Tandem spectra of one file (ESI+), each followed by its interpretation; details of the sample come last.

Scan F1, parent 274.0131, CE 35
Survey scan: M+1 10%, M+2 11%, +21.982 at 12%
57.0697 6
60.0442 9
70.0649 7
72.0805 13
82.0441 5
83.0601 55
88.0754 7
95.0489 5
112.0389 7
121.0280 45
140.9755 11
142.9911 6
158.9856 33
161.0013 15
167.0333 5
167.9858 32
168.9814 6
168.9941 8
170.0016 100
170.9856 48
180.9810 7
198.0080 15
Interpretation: Ranked ion formulas (unconfirmed): C8H8N3O6S+ (score 0.76, explains 69%). The first would be C8H7N3O6S as [M+H]+. Under C8H8N3O6S+: main product ions: 170.9856 C5H3N2O3S+, 170.0016 C5H4N3O2S+, 168.9941 C7H5O3S+, 161.0013 C4H5N2O3S+, 158.9856 C4H3N2O3S+, 142.9911 C4H3N2O2S+, 140.9755 C4HN2O2S+, 121.0280 C7H5O2+, 112.0389 C5H6NO2+, 95.0489 C6H7O+. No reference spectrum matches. RT 549 s.

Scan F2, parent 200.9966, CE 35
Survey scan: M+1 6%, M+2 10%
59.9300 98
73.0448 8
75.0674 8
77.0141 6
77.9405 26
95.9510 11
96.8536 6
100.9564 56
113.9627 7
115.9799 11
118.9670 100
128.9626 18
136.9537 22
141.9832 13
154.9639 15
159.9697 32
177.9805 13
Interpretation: Reads as inorganic or metal-containing ion. Estimated probability 0.80. RT 552 s.

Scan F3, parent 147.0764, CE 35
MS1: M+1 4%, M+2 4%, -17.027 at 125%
41.0384 6 C3H5+
56.0492 22 C3H6N+ (C2H5NO3 lost)
64.9270 5
67.0539 4
70.0649 7 C4H8N+ (CH3NO3 lost)
84.0441 95 C4H6NO+ (CH5NO2 lost)
84.0805 100
91.0540 3
102.0545 2
130.0494 14 C5H8NO3+ (NH3 lost)
130.0858 8
Interpretation: Ion formula C5H11N2O3+; adduct and structure open. Estimated probability 1.00. RT 551 s.

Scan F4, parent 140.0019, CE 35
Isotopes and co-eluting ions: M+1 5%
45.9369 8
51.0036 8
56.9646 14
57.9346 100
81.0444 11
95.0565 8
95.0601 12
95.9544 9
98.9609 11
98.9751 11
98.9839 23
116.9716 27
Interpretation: Reads as inorganic or metal-containing ion. Estimated probability 0.80. RT 551 s.

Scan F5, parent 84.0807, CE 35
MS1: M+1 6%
41.0385 5 C3H5+ (C2H5N lost)
42.0336 77 C2H4N+ (C3H6 lost)
43.0177 100
43.0370 39
46.0465 4
46.9657 4
55.0541 5 C4H7+ (CH3N lost)
56.0492 70 C3H6N+ (C2H4 lost)
61.9914 4
67.0540 5 C5H7+ (NH3 lost)
84.0805 94 precursor
Interpretation: Tentative composition C5H10N+. Estimated probability 0.86. RT 552 s.

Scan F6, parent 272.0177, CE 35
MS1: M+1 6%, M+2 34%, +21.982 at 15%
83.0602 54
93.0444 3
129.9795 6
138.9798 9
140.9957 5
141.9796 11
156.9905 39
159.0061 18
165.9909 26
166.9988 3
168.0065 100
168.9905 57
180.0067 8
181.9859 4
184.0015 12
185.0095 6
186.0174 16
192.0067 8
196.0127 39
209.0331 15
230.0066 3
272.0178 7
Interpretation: Precursor loses C3H2O3 to 186.0174. No confident formula. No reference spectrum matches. RT 548 s.

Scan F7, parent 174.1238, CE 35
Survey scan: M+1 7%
46.0649 6 C2H8N+
56.0492 4
59.0601 6 C2H7N2+
60.0553 5
67.0540 6 C5H7+
70.0648 35 C4H8N+
71.0682 21
84.0805 100 C5H10N+ (C2H6N2O2 lost)
85.0644 3
116.0702 2
117.0736 4
130.0858 11 C6H12NO2+ (CH4N2 lost)
130.1222 4
Interpretation: Likely formula C7H15N3O2 ([M+H]+, ion C7H16N3O2+). Estimated probability 0.78. RT 548 s.
Candidates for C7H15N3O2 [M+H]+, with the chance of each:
  Indospicine, N=C(N)CCCCC(N)C(=O)O: 0.08
  NIO, CC(=N)NCCCC(N)C(=O)O: 0.05
  something else: 0.87

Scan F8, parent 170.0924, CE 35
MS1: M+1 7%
41.0384 3
42.0337 2
56.0492 17 C3H6N+
67.0414 3
68.0492 13 C4H6N+
70.0651 3
81.0444 10 C4H5N2+ (piece *c1cn(C)cn1)
83.0601 56 C4H7N2+ (piece *c1cn(C)cn1)
93.0446 3
95.0600 3
96.0678 32
97.0757 13 C5H9N2+ (piece *Cc1cn(C)cn1)
107.0599 2
109.0756 21 C6H9N2+ (CH3NO2 lost)
111.0915 3
124.0865 100 C6H10N3+ (CH2O2 lost)
125.0708 2
170.0919 10 precursor
Interpretation: [M+H]+ of C7H11N3O2, probably 1-Methyl-L-histidine, Cn1cnc(CC(N)C(=O)O)c1. Estimated probability 0.88. RT 552 s.
Candidates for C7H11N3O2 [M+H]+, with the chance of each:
  1-Methyl-L-histidine, Cn1cnc(CC(N)C(=O)O)c1: 0.88
  something else: 0.12

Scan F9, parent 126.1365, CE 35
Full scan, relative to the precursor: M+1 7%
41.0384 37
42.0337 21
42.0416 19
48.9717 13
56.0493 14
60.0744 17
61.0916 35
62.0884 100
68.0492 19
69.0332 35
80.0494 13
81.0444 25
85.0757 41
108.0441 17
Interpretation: No confident formula. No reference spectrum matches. RT 549 s.

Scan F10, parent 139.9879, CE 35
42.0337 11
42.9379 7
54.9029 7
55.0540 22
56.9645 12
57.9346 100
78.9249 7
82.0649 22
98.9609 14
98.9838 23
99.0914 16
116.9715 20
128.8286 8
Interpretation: Reads as inorganic or metal-containing ion. Estimated probability 0.65. The spectrum may be mixed. RT 549 s.

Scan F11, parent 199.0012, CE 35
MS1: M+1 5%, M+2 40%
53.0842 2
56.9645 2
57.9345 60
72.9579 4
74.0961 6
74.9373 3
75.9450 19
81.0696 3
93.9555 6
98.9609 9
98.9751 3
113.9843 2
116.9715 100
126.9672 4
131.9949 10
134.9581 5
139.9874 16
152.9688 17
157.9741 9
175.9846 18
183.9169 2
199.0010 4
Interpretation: Reads as inorganic or metal-containing ion. Estimated probability 0.80. RT 551 s.

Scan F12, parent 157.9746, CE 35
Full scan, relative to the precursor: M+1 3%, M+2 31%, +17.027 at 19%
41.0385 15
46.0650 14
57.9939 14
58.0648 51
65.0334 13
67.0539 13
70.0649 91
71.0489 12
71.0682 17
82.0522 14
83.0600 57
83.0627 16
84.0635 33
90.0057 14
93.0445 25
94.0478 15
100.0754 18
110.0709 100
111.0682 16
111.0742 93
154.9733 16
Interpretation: No confident formula. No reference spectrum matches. RT 548 s.

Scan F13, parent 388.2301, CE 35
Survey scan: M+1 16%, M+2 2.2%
55.0541 3
60.0553 9
70.0648 22 C4H8N+
71.0682 8
72.0805 100 C4H10N+
73.0838 28
87.0549 5 C3H7N2O+
112.0865 6 C5H10N3+
115.0862 10 C5H11N2O+
116.0702 13 C5H10NO2+
116.0896 3
117.0735 5
129.1018 8 C6H13N2O+
130.0973 4
130.1053 3
142.0972 8 C6H12N3O+
158.0921 13 C6H12N3O2+
159.0954 8
175.1185 26 C6H15N4O2+
176.1144 3
176.1220 12
235.9936 5
Interpretation: Likely formula C15H29N7O5 ([M+H]+, ion C15H30N7O5+). Estimated probability 0.80. RT 547 s.

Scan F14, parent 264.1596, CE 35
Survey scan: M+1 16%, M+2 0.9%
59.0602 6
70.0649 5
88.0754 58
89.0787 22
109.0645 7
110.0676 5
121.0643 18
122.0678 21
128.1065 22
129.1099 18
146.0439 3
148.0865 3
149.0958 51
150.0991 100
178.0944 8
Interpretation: Likely formula C15H21NO3 ([M+H]+, ion C15H22NO3+). Some main peaks are unassigned, so the spectrum may be mixed. RT 550 s.

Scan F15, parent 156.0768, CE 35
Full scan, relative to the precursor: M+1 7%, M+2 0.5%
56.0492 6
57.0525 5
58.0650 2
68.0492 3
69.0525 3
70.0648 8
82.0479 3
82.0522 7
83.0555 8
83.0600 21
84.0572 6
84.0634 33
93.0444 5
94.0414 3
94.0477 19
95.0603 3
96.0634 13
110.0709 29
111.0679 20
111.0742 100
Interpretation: Ion formula C6H10N3O2+; adduct and structure open. Some main peaks are unassigned, so the spectrum may be mixed. RT 551 s.

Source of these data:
Organism or sample type: Homo sapiens
Instrument: Thermo Orbitrap Fusion Lumos Tribrid
Material: bone marrow serum
Method: HILIC positive
Clinical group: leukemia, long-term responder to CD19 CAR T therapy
Treatment: CD19 CAR T cell therapy
Time: day 28 after CAR T infusion
Run details: sample source: Bone marrow serum
Project: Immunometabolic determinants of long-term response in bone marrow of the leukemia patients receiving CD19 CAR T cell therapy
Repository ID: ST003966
